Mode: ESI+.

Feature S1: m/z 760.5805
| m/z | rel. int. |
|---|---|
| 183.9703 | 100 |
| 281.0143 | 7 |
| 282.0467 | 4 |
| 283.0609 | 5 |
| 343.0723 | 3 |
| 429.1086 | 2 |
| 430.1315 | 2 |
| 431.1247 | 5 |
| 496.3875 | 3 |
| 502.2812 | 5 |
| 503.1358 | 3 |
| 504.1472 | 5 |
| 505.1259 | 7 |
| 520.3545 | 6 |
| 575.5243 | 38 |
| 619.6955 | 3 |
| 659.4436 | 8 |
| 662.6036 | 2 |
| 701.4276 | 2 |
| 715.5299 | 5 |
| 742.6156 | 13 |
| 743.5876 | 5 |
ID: Best ion formula, uncertain: C42H83NO8P+. Much of the strong signal is not assigned to this ion. Eluted at 26.0 min.

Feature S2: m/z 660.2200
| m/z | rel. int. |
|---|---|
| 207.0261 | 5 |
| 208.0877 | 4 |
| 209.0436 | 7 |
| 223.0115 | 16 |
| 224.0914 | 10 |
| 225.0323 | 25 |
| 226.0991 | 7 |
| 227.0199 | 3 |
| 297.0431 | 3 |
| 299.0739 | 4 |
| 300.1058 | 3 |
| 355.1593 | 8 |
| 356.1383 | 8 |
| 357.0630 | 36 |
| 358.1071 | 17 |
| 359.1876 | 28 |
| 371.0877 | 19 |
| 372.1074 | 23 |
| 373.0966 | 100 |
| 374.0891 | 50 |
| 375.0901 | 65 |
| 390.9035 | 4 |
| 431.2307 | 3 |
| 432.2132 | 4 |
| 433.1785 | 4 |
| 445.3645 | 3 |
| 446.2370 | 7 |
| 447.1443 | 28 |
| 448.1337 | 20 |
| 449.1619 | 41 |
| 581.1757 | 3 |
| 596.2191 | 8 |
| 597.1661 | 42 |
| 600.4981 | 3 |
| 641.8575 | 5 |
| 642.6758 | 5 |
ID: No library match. No formula scored well. Eluted at 26.6 min.

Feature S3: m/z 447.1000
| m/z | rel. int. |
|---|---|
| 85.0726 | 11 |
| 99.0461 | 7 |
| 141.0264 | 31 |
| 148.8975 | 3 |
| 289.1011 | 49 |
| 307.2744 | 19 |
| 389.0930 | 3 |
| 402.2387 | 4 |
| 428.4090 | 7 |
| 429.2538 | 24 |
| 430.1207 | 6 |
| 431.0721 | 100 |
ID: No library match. Tentative formulas, best first: C20H19N2O10+, score 0.37. Eluted at 25.3 min.

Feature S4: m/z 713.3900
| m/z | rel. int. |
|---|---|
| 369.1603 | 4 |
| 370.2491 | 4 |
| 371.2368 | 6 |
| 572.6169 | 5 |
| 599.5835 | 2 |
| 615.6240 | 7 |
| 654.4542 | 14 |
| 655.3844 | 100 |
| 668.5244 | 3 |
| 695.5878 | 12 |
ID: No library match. Tentative formulas, best first: C33H61O16+, score 0.35; C37H63O9P2+, score 0.22. Eluted at 24.7 min.

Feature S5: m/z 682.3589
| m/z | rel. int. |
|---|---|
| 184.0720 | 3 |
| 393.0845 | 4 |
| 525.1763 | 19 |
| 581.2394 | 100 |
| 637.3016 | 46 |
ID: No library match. Tentative formulas, best first: C31H56NO15+, score 0.73. Under C31H56NO15+: fragment formulas: 637.3016 C29H49O15+, 581.2394 C25H41O15+, 525.1763 C21H33O15+. Mass differences fit C2H7N to 637.3016. Eluted at 20.4 min.

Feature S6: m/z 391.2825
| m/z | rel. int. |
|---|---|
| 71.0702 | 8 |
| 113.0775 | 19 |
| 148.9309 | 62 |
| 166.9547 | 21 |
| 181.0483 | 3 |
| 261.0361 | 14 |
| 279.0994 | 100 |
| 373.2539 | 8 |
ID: Best ion formula, uncertain: C24H39O4+. This scan alone may not settle the call. Much of the strong signal is not assigned to this ion. Eluted at 17.7 min.

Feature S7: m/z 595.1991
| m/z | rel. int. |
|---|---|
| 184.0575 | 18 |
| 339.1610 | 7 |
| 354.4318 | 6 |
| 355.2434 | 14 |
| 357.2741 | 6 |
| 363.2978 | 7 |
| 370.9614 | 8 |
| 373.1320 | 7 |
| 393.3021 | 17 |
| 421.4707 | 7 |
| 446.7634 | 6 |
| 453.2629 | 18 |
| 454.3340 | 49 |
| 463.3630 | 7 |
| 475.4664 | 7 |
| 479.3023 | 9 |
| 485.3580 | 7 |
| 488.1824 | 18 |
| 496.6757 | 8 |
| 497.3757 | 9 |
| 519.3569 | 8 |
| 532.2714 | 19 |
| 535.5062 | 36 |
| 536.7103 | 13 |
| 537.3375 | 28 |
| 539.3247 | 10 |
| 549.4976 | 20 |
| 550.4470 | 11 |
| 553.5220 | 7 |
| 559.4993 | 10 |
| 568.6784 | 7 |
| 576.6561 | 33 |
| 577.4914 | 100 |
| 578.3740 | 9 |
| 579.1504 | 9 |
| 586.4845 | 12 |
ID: Best ion formula, uncertain: C28H35O14+. Much of the strong signal is not assigned to this ion. Eluted at 22.3 min.

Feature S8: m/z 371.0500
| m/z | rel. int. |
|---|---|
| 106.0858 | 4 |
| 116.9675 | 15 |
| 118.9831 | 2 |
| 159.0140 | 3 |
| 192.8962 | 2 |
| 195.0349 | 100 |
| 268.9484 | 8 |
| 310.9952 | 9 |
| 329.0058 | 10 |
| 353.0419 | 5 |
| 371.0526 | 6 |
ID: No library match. Tentative formulas, best first: C15H16FN2O4S2+, score 0.36. Eluted at 16.4 min.

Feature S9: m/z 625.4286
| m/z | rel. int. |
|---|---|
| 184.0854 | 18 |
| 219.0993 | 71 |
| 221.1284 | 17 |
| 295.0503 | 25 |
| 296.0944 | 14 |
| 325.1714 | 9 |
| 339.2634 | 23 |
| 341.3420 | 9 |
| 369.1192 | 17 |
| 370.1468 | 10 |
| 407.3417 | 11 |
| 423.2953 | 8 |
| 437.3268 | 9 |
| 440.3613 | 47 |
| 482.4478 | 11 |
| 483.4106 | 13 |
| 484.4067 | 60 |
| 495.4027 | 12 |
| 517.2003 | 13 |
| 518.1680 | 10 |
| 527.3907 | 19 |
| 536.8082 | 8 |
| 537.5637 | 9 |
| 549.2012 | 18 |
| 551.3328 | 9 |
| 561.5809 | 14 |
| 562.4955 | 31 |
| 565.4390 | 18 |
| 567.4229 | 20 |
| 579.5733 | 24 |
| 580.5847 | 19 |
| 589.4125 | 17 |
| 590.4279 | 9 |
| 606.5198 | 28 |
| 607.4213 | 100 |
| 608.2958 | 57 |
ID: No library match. Tentative formulas, best first: C36H57N4O5+, score 0.21. Mass differences fit H2O to 607.4213. Eluted at 22.5 min.

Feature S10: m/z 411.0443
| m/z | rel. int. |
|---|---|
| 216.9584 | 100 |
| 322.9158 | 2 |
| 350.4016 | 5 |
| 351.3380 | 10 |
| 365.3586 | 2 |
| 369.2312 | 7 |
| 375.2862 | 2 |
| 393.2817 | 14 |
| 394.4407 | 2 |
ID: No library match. Tentative formulas, best first: C11H17N4O9P2+, score 0.09. Eluted at 17.2 min.

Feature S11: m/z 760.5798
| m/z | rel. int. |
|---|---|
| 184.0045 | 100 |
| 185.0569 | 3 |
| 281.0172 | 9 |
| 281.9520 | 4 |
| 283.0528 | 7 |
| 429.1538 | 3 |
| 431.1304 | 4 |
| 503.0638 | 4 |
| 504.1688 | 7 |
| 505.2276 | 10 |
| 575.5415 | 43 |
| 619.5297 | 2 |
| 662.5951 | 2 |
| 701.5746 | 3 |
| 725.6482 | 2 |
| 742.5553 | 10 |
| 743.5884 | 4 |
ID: Ion formula C42H83NO8P+; adduct and structure open. This scan alone may not settle the call. Eluted at 25.0 min.

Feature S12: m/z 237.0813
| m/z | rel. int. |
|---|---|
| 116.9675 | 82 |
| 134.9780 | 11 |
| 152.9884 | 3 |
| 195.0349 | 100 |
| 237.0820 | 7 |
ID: Reads as calcium adduct ion (CaC8H21O3S+). Eluted at 16.6 min.

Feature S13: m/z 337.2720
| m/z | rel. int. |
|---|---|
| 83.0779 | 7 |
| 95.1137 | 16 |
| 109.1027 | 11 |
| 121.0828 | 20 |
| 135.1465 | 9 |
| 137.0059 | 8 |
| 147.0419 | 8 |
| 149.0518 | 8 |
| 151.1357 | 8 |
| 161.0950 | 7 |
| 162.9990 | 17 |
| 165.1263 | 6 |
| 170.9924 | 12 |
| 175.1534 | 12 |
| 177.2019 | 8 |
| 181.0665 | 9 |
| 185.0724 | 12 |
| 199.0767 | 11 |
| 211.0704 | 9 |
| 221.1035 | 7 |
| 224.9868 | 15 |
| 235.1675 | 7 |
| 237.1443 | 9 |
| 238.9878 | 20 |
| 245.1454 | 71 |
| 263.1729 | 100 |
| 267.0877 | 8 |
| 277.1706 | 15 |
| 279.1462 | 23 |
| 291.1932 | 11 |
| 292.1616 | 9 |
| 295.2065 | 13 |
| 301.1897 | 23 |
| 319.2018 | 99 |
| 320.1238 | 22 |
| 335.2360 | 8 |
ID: Ion formula C21H37O3+; adduct and structure open. This scan alone may not settle the call. Much of the strong signal is not assigned to this ion. Eluted at 19.1 min.

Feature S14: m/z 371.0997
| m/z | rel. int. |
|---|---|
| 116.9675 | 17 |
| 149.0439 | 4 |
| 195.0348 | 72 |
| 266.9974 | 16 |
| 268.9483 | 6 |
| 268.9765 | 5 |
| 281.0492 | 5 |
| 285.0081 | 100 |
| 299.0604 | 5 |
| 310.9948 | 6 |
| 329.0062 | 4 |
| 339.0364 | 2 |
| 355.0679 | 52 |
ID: Likely siloxane background ion. Eluted at 22.6 min.

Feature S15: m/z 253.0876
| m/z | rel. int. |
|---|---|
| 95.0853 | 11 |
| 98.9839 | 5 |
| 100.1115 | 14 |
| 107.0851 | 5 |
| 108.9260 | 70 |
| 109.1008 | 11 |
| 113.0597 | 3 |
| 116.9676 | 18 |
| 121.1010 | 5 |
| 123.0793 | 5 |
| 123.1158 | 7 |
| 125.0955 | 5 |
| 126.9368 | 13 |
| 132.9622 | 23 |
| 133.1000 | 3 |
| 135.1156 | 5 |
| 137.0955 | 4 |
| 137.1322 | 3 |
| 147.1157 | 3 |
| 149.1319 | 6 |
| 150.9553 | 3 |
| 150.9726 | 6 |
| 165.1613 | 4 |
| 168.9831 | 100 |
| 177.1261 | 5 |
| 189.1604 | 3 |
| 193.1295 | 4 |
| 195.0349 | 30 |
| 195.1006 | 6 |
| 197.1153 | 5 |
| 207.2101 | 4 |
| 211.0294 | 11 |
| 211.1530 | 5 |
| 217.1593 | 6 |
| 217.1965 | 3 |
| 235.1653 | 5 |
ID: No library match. No formula scored well. Small ions: 149.1319 C11H17+, 135.1156 C10H15+, 123.1158 C9H15+, 109.1008 C8H13+, 107.0851 C8H11+, 95.0853 C7H11+. Eluted at 25.1 min.

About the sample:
Species: Mus musculus
MS platform: LTQ Orbitrap Velos
Run details: material: lung; time: 4 days; method: lipidomics LC-MS/MS positive mode, LTQ Orbitrap Velos
Dataset: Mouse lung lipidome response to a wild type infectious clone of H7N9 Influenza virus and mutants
Keywords: omics, lipidomics, H7N9
